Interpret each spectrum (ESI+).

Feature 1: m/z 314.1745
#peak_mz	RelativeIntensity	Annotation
103.054	0.232	C8H7+
119.059	0.043
131.047	1.000	C9H7O+
132.052	0.080
135.041	0.044
138.088	0.177
139.091	0.041
153.115	0.039
161.058	0.263	C10H9O2+
162.064	0.157
169.060	0.061
199.070	0.035
227.072	0.036
314.170	0.066	C19H24NO3+ precursor
ID: Tentative composition C19H24NO3+. A better scan would help confirm this. Eluted at 390 s.

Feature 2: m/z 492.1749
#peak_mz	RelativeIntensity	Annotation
84.045	0.043	C4H6NO+
102.055	0.098	C4H8NO2+
104.052	0.313	C4H10NS+
130.048	0.264	C5H8NO3+
133.031	0.388	C5H9O2S+
134.034	0.031
135.025	0.032
148.059	0.657	C5H10NO4+
149.063	0.029
150.057	1.000	C5H12NO2S+
151.058	0.059
152.055	0.058	C4H10NO5+
191.038	0.022
200.042	0.023
ID: Tentative composition C17H34NO13S+. Another ion of the same compound would help confirm this. Eluted at 20 s.

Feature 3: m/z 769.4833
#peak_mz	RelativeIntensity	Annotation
120.964	0.069
164.007	0.148
226.949	0.158
411.345	0.060
603.535	0.108
604.537	0.067
625.513	0.102
627.534	0.165	C41H71O4+
633.508	1.000
634.509	0.398
723.495	0.091
724.500	0.069
766.536	0.105
767.539	0.090
ID: Tentative composition C43H71NaO8P+. Another ion of the same compound would help confirm this. Eluted at 790 s.

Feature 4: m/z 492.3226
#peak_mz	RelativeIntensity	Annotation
251.046	0.344
252.048	0.046
307.108	0.564	C16H20O4P+
308.115	0.144
309.110	0.027
363.172	1.000	C20H28O4P+
364.176	0.262
419.233	0.241	C24H36O4P+ (loss of C4H11N)
420.238	0.143
441.216	0.071
475.299	0.057
476.301	0.025
ID: [M+NH4]+ of C28H43O4P; best candidate, uncertain: bis(2,4-ditert-butylphenyl) hydrogen phosphate, CC(C)(C)c1ccc(OP(=O)(O)Oc2ccc(C(C)(C)C)cc2C(C)(C)C)c(C(C)(C)C)c1. Likely class: Organic phosphoric acids and derivatives. Eluted at 492 s.
Structure candidates for C28H43O4P [M+NH4]+, most likely first: bis(2,4-ditert-butylphenyl) hydrogen phosphate, CC(C)(C)c1ccc(OP(=O)(O)Oc2ccc(C(C)(C)C)cc2C(C)(C)C)c(C(C)(C)C)c1: 0.64; bis(2,6-ditert-butylphenyl) hydrogen phosphate, CC(C)(C)c1cccc(C(C)(C)C)c1OP(=O)(O)Oc1c(C(C)(C)C)cccc1C(C)(C)C: 0.04; bis(3,5-ditert-butylphenyl) hydrogen phosphate, CC(C)(C)c1cc(OP(=O)(O)Oc2cc(C(C)(C)C)cc(C(C)(C)C)c2)cc(C(C)(C)C)c1: 0.03; not listed: 0.29

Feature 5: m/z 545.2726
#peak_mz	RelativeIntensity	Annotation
98.983	0.062	H4O4P+
155.008	0.122	C3H8O5P+
211.203	0.047	C14H27O+
285.241	1.000	C17H33O3+
286.245	0.223
ID: Likely the lipid LPI 14:0 (C23H45O12P, [M+H]+). Eluted at 371 s.

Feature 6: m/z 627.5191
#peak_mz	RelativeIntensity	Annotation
83.085	0.050	C6H11+
135.115	0.127	C10H15+
153.126	0.149	C10H17O+
183.174	0.320	C12H23O+
227.164	0.115	C13H23O3+
257.209	0.245	C15H29O3+
409.331	1.000	C25H45O4+
410.333	0.400
411.342	0.070	C25H47O4+
427.344	0.260
428.347	0.090
439.378	0.918	C27H51O4+
440.380	0.272
624.034	0.159
ID: Tentative composition C37H71O7+. Eluted at 673 s.

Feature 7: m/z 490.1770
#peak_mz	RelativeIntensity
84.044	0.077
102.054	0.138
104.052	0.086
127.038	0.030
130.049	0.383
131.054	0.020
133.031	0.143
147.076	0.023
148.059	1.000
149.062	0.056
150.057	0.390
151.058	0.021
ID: Small ions: 102.054 C4H8NO2+, 84.044 C4H6NO+. No formula scored well. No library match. Eluted at 18 s.

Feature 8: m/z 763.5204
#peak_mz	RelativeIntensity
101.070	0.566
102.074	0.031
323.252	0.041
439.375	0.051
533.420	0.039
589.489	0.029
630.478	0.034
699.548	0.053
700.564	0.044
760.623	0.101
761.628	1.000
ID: Tentative composition C42H77NaO8P+. Another ion of the same compound would help confirm this. Some main peaks are unassigned, so the spectrum may be mixed. Eluted at 708 s.

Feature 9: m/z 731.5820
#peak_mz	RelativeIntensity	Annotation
155.067	0.062
355.281	0.037
381.300	0.071	C23H41O4+
449.329	0.041
450.332	0.028
475.335	0.049	C27H48NaO5+
495.435	0.022
577.521	0.097
578.521	0.029
579.521	0.031
599.504	0.089
600.508	0.060
729.573	0.028
731.582	1.000	C43H80NaO7+ precursor
ID: Tentative composition C43H80NaO7+. A better scan would help confirm this. Eluted at 673 s.

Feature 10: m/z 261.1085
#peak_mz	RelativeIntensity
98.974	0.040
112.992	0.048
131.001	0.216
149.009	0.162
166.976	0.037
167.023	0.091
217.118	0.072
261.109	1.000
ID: Likely calcium adduct ion: CaC7H22N2O4Na+. Eluted at 221 s.

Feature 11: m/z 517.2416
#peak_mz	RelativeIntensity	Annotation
85.098	0.022
95.084	0.042	C7H11+
98.983	0.055	H4O4P+
155.010	0.152
173.020	0.043
183.173	0.110	C12H23O+
184.176	0.025
257.210	1.000	C15H29O3+
258.213	0.178
259.215	0.025
261.036	0.035
335.073	0.038
ID: Tentatively the lipid LPI 12:0 (C21H41O12P, [M+H]+). Eluted at 336 s.

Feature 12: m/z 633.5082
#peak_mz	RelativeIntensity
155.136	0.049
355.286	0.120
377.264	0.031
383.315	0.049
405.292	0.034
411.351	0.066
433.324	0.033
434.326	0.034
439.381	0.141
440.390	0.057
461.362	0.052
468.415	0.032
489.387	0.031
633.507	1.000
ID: Composition C37H70NaO6+; not identified further. A better scan would help confirm this. Eluted at 534 s.

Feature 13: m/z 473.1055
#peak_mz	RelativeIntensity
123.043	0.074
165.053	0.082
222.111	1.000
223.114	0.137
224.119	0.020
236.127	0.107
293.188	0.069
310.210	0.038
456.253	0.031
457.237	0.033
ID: Tentative composition C21H22NaO11+. A better scan would help confirm this. Eluted at 190 s.

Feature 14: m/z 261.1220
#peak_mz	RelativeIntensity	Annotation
103.054	0.114	C8H7+
114.056	0.165
120.079	1.000	C8H10N+ phenylalanine immonium
131.000	0.253
149.011	0.363
167.019	0.113
170.067	0.475
170.093	0.108
184.980	0.054
233.130	0.059
261.120	0.204	C14H17N2O3+ precursor
ID: [M+H]+ of C14H16N2O3, probably cyclo(Phe-4-Hyp), O=C1C(Cc2ccccc2)N=C(O)C2CC(O)CN12. Likely class: Carboxylic acids and derivatives. Eluted at 185 s.
Structure candidates for C14H16N2O3 [M+H]+, most likely first: cyclo(Phe-4-Hyp), O=C1C(Cc2ccccc2)N=C(O)C2CC(O)CN12: 0.75; cyclo(-L-Phe-D-6-Hyp), O=C1C(Cc2ccccc2)N=C(O)C2(O)CCCN12: 0.05; not listed: 0.20

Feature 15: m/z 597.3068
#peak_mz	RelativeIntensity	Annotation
81.070	0.025
95.085	0.025
98.985	0.031
121.100	0.029
155.009	0.132	C3H8O5P+
173.020	0.031
245.223	0.032
261.036	0.054
263.235	0.066	C18H31O+
335.072	0.059	C9H20O11P+
337.273	1.000	C21H37O3+
338.276	0.225
339.276	0.027
ID: Tentatively the lipid LPI 18:2 (C27H49O12P, [M+H]+). A better scan would help confirm this. Eluted at 394 s.

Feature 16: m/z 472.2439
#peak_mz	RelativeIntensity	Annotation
145.028	0.032
163.038	0.678	C9H7O3+
164.041	0.050
165.053	0.037
220.095	1.000	C12H14NO3+
221.099	0.177
222.107	0.046	C7H16N3O5+
236.128	0.138	C13H18NO3+
237.129	0.039
293.185	0.123	C16H25N2O3+
310.212	0.599
311.215	0.111
455.221	0.034
472.243	0.658	C25H34N3O6+ precursor
ID: [M+H]+ of C25H33N3O6; best candidate, uncertain: O=C(C=Cc1ccc(O)c(O)c1)NCCCNCCCCNC(=O)CCc1ccc(O)c(O)c1. Likely class: Phenols. Eluted at 199 s.
Structure candidates for C25H33N3O6 [M+H]+, most likely first: O=C(C=Cc1ccc(O)c(O)c1)NCCCNCCCCNC(=O)CCc1ccc(O)c(O)c1: 0.64; not listed: 0.36

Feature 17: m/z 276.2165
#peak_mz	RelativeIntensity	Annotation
123.067	0.057	C5H7N4+
130.999	0.030
149.079	0.074
150.089	0.061
162.077	0.024	C7H8N5+
164.050	0.021
164.091	0.053	C7H10N5+
176.092	0.133	C8H10N5+
177.100	0.166
178.104	0.027
274.271	0.028
276.217	1.000	C15H26N5+ precursor
ID: [M+H]+ of C15H25N5; best candidate, uncertain: Ametoctradin, CCCCCCCCc1c(CC)nc2ncnn2c1N. Likely class: Diazines. Eluted at 360 s.
Structure candidates for C15H25N5 [M+H]+, most likely first: Ametoctradin, CCCCCCCCc1c(CC)nc2ncnn2c1N: 0.57; CCCCCCCCc1c(C)nc2nc(C)nn2c1N: 0.03; not listed: 0.40

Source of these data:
Source given for the study: food metagenome
Acquired on: maXis
Preparation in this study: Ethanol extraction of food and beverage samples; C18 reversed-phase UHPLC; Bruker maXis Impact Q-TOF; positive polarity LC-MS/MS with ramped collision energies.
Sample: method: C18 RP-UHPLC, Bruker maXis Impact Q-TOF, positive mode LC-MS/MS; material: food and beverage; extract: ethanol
Dataset: Global Foodomics dataset 3500
Repository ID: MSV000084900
